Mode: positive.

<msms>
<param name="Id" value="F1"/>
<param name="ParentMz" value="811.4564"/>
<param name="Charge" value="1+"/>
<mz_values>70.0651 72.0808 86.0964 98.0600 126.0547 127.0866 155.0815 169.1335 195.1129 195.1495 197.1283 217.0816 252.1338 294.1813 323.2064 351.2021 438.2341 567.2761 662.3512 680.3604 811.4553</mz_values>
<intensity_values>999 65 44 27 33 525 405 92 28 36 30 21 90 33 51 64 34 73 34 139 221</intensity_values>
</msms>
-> Main product ions: 155.0815 C7H11N2O2+, 127.0866 C6H11N2O+, 70.0651 C4H8N+. Best ion formula, uncertain: C37H63N8O12+. RT 267 s.

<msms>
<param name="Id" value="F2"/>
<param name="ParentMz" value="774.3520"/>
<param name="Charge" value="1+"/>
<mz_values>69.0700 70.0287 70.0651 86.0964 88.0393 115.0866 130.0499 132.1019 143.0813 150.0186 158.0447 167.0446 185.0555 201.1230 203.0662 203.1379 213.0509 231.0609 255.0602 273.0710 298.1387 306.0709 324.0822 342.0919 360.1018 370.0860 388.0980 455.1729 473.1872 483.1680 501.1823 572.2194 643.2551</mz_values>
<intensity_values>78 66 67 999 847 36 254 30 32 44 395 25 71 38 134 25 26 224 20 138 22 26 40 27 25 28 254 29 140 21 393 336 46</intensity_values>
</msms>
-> Fragments: 572.2194 C23H34N5O12+, 158.0447 C6H8NO4+, 88.0393 C3H6NO2+, 86.0964 C5H12N+. Likely formula C32H51N7O15 ([M+H]+, ion C32H52N7O15+). RT 267 s.

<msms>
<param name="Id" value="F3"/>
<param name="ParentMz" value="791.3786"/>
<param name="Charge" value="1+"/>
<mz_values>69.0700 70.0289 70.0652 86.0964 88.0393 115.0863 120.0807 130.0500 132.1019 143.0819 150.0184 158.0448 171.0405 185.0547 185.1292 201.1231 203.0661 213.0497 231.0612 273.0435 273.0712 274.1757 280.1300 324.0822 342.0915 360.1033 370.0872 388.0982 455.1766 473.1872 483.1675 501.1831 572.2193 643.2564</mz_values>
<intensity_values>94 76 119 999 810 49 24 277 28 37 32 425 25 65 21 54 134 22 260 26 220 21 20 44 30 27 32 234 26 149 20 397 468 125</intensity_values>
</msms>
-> Assigned ions: 572.2193 C23H34N5O12+, 231.0612 C8H11N2O6+, 158.0448 C6H8NO4+, 130.0500 C5H8NO3+, 88.0393 C3H6NO2+, 86.0964 C5H12N+. Best ion formula, uncertain: C32H55N8O15+. RT 267 s.

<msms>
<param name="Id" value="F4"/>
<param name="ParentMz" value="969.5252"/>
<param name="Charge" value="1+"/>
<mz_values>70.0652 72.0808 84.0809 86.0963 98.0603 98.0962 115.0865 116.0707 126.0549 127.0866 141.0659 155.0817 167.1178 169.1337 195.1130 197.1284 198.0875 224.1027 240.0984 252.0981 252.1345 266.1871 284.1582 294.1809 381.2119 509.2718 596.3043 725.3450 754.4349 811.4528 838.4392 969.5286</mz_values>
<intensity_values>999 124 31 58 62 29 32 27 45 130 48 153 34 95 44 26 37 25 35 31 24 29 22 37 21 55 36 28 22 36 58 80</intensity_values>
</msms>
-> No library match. No formula scored well. Small ions: 155.0817 C7H11N2O2+, 127.0866 C6H11N2O+, 70.0652 C4H8N+. RT 269 s.

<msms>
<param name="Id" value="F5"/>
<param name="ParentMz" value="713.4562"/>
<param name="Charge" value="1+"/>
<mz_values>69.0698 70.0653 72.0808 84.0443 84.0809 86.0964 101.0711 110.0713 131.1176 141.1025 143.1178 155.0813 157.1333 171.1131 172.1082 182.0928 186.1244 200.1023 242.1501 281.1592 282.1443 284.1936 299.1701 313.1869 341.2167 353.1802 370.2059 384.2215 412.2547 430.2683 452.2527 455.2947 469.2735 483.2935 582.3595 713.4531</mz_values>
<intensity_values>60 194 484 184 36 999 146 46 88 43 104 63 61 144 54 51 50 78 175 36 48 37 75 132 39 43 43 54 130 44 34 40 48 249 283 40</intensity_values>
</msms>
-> Peaks explained: 582.3595 C27H48N7O7+, 86.0964 C5H12N+, 72.0808 C4H10N+. Best ion formula, uncertain: C33H61N8O9+. RT 269 s.

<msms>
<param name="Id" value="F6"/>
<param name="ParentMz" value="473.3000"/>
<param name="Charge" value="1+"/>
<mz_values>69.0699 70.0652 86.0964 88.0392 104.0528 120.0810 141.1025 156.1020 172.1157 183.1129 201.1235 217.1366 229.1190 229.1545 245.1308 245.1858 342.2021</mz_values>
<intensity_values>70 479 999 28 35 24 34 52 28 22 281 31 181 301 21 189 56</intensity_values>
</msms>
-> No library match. Tentative formulas, best first: C27H41N2O5+ (83% of fragment height). Small ions: 86.0964 C5H12N+, 70.0652 C4H8N+, 69.0699 C5H9+. RT 269 s.

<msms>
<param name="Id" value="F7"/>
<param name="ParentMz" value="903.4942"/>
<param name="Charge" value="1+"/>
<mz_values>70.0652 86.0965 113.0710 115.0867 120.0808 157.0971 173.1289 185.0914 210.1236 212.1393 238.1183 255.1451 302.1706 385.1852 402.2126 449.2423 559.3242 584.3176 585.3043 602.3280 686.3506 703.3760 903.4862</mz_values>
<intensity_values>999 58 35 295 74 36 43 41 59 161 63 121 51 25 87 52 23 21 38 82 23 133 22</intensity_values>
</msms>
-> Peaks explained: 115.0867 C5H11N2O+, 70.0652 C4H8N+. Best ion formula, uncertain: C42H67N10O12+. RT 270 s.

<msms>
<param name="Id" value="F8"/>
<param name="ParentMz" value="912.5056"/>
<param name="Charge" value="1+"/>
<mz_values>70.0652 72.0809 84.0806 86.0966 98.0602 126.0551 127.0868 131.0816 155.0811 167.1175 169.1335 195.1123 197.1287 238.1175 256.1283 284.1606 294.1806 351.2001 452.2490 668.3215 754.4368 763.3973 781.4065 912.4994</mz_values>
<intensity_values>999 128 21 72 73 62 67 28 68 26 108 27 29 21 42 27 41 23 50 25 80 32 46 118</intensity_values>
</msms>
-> Fragment formulas: 72.0809 C4H10N+, 70.0652 C4H8N+. Likely formula C41H69N9O14 ([M+H]+, ion C41H70N9O14+). Likely class: Polypeptides. RT 270 s.

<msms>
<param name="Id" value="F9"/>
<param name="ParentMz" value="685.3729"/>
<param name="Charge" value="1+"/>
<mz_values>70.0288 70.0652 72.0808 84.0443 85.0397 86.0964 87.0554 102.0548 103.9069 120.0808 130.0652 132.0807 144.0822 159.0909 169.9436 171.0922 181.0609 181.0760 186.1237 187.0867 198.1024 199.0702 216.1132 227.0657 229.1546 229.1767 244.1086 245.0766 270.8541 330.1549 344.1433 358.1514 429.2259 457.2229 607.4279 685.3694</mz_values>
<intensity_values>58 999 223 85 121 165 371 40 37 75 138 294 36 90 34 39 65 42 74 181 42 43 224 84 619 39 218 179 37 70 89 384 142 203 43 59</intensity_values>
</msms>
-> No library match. No formula scored well. Small ions: 132.0807 C9H10N+, 87.0554 C3H7N2O+, 70.0652 C4H8N+. RT 274 s.

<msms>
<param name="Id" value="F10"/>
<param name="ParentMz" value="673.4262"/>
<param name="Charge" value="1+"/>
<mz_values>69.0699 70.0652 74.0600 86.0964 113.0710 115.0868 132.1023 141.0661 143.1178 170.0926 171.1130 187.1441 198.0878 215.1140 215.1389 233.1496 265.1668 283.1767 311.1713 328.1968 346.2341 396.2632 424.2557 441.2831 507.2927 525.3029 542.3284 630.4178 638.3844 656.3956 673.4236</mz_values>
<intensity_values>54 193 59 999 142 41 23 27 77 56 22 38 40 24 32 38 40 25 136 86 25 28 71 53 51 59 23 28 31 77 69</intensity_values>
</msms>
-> Fragments: 86.0964 C5H12N+, 70.0652 C4H8N+. Likely formula C30H56N8O9 ([M+H]+, ion C30H57N8O9+). RT 275 s.

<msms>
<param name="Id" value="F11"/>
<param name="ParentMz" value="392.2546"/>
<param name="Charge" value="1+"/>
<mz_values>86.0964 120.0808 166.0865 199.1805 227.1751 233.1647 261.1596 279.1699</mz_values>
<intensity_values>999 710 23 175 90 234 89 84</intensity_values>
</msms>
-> Peaks explained: 233.1647 C14H21N2O+, 120.0808 C8H10N+, 86.0964 C5H12N+. [M+H]+ of C21H33N3O4; a weak lead is Leu-Leu-Phe, CC(C)CC(N)C(=O)NC(CC(C)C)C(=O)NC(Cc1ccccc1)C(=O)O or something close to it. Likely class: Polypeptides. RT 276 s.
Ranked candidates for C21H33N3O4 [M+H]+: Leu-Leu-Phe, CC(C)CC(N)C(=O)NC(CC(C)C)C(=O)NC(Cc1ccccc1)C(=O)O, p=21%; Ile-Leu-Phe, CCC(C)C(N)C(=O)NC(CC(C)C)C(=O)NC(Cc1ccccc1)C(=O)O, p=5%; Leu-Ile-Phe, CCC(C)C(NC(=O)C(N)CC(C)C)C(=O)NC(Cc1ccccc1)C(=O)O, p=5%; Ile-Ile-Phe, CCC(C)C(N)C(=O)NC(C(=O)NC(Cc1ccccc1)C(=O)O)C(C)CC, p=4%; something else, p=65%

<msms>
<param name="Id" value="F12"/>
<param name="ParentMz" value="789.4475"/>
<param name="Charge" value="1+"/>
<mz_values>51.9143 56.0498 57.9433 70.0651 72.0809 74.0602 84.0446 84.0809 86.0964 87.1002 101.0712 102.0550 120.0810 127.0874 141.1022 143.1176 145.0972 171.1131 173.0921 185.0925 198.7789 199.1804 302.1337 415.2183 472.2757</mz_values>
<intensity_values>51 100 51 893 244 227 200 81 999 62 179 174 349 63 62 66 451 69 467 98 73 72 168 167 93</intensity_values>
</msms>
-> Likely formula C38H60N8O10 ([M+H]+, ion C38H61N8O10+). A better scan would help confirm this. RT 277 s.

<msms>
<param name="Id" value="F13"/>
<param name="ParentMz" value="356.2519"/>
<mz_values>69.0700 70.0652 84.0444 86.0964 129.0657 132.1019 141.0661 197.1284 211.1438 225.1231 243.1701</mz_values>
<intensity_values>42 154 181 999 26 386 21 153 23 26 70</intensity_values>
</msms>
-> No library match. No formula scored well. Small ions: 132.1019 C6H14NO2+, 86.0964 C5H12N+, 84.0444 C4H6NO+. RT 277 s.

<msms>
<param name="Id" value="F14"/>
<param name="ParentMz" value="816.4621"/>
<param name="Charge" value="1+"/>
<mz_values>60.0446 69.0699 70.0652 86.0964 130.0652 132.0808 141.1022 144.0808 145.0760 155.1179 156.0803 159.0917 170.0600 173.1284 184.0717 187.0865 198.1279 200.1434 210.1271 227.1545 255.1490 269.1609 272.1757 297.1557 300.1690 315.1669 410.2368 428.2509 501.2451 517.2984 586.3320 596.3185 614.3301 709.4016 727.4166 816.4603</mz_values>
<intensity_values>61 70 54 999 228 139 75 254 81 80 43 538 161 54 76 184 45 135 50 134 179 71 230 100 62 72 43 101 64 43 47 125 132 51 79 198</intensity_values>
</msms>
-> Main product ions: 159.0917 C10H11N2+, 144.0808 C10H10N+, 86.0964 C5H12N+. Likely formula C39H61N9O10 ([M+H]+, ion C39H62N9O10+). Likely class: Polypeptides. RT 278 s.

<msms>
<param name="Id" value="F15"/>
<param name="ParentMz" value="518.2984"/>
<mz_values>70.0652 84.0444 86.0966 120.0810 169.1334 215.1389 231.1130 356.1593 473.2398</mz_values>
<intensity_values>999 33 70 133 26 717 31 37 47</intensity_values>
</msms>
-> Fragments: 215.1389 C10H19N2O3+, 120.0810 C8H10N+, 70.0652 C4H8N+. Best ion formula, uncertain: C26H40N5O6+. RT 279 s.

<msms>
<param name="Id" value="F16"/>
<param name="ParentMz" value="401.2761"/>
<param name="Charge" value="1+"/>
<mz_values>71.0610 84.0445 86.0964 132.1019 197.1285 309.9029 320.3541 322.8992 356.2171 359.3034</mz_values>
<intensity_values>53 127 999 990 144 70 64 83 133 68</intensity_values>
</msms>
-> Best ion formula, uncertain: C19H37N4O5+. This ion alone may not settle the call. RT 280 s.

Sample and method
Sample origin: Homo sapiens
Mass spectrometer: Q Exactive
Treatment: before Trikafta
Clinical group: cystic fibrosis
Title: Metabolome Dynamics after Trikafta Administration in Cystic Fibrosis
